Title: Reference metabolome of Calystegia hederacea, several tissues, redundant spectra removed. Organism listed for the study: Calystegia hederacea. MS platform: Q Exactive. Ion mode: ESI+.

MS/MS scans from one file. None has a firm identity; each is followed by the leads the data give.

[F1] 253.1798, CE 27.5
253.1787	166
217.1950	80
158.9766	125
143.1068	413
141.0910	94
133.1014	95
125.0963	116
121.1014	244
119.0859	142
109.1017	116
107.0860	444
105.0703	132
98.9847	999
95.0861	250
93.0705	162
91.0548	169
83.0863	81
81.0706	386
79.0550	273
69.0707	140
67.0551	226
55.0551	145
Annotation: Ion formula C15H25O3+; adduct and structure open. Confidence 1.00.
Assigned peaks: 55.0551: C4H7+ | 67.0551: C5H7+ | 69.0707: C5H9+ | 79.0550: C6H7+ | 81.0706: C6H9+ | 83.0863: C6H11+ | 91.0548: C7H7+ | 93.0705: C7H9+ | 95.0861: C7H11+ | 105.0703: C8H9+ | 107.0860: C8H11+ | 109.1017: C8H13+ | 119.0859: C9H11+ | 121.1014: C9H13+ | 125.0963: C8H13O+ | 133.1014: C10H13+ | 141.0910: C8H13O2+ | 143.1068: C8H15O2+ | 253.1787: C15H25O3+ precursor

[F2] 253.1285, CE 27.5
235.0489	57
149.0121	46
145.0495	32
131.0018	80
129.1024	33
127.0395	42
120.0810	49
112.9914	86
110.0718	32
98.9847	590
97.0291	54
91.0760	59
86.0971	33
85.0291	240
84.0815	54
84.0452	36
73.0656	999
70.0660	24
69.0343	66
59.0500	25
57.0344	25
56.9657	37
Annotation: Tentative composition C10H21O7+. This spectrum alone may not be enough to confirm it. Confidence 0.54.
Assigned peaks: 69.0343: C4H5O+ | 73.0656: C4H9O+ | 85.0291: C4H5O2+ | 91.0760: C4H11O2+ | 97.0291: C5H5O2+ | 127.0395: C6H7O3+

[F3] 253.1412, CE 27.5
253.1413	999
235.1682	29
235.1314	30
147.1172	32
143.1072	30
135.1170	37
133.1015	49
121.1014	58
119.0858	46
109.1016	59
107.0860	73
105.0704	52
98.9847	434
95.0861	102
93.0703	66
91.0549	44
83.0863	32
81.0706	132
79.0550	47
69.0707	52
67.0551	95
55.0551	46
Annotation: Ion C12H22NaO4+, likely [M+Na]+ of C12H22O4; structure open. Confidence 0.78.
Assigned peaks: 55.0551: C4H7+ | 67.0551: C5H7+ | 69.0707: C5H9+ | 79.0550: C6H7+ | 81.0706: C6H9+ | 83.0863: C6H11+ | 91.0549: C7H7+ | 93.0703: C7H9+ | 95.0861: C7H11+ | 105.0704: C8H9+ | 107.0860: C8H11+ | 109.1016: C8H13+ | 119.0858: C9H11+ | 121.1014: C9H13+ | 133.1015: C10H13+ | 135.1170: C10H15+ | 143.1072: C8H15O2+ | 147.1172: C11H15+ | 235.1314: C12H20NaO3+ | 253.1413: C12H22NaO4+ precursor

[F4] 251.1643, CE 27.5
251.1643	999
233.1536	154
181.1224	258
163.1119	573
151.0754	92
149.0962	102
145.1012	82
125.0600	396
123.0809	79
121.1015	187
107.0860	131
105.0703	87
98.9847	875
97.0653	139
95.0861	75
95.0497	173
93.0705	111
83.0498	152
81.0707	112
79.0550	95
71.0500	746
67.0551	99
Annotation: Ion C15H23O3+, likely [M+H]+ of C15H22O3; structure open. Confidence 0.80.
Assigned peaks: 67.0551: C5H7+ | 71.0500: C4H7O+ | 79.0550: C6H7+ | 81.0707: C6H9+ | 83.0498: C5H7O+ | 93.0705: C7H9+ | 95.0497: C6H7O+ | 95.0861: C7H11+ | 97.0653: C6H9O+ | 105.0703: C8H9+ | 107.0860: C8H11+ | 121.1015: C9H13+ | 123.0809: C8H11O+ | 125.0600: C7H9O2+ | 145.1012: C11H13+ | 149.0962: C10H13O+ | 151.0754: C9H11O2+ | 163.1119: C11H15O+ | 181.1224: C11H17O2+ | 233.1536: C15H21O2+ | 251.1643: C15H23O3+ precursor

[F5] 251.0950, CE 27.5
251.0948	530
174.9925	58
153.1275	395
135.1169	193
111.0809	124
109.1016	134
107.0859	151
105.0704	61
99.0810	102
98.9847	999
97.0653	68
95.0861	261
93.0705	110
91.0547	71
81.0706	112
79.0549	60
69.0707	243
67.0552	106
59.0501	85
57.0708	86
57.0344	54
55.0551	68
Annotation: Fragments with one fitting formula: 153.1275 C10H17O+, 135.1169 C10H15+, 111.0809 C7H11O+, 109.1016 C8H13+, 107.0859 C8H11+, 105.0704 C8H9+, 99.0810 C6H11O+, 97.0653 C6H9O+, 95.0861 C7H11+, 93.0705 C7H9+, 91.0547 C7H7+, 81.0706 C6H9+, 79.0549 C6H7+. No confident formula. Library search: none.

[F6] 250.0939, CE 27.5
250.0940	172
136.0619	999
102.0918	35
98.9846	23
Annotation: Fragments with one fitting formula: 136.0619 C5H6N5+. Possible markers: 136.0619 (protonated adenine). Ranked ion formulas (unconfirmed): C10H12N5O3+ (score 0.72, explains 74%). Top candidate: [M+H]+ of C10H11N5O3. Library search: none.

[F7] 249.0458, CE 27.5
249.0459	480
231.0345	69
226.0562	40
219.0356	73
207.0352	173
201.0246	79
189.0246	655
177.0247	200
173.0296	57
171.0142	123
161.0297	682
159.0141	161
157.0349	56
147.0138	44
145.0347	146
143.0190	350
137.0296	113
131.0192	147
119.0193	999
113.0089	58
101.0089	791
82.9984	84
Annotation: Mass differences fit C2H2O to 207.0352, C2H4O2 to 189.0246. No confident formula. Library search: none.

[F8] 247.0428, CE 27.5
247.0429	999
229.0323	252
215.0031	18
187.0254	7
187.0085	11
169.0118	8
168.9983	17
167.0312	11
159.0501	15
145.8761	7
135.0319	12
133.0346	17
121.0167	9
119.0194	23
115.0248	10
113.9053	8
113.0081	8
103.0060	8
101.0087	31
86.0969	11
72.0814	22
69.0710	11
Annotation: Mass differences fit H2O to 229.0323. Ranked ion formulas (unconfirmed): C7H12NaO8+ (score 0.22, explains 30%). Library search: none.
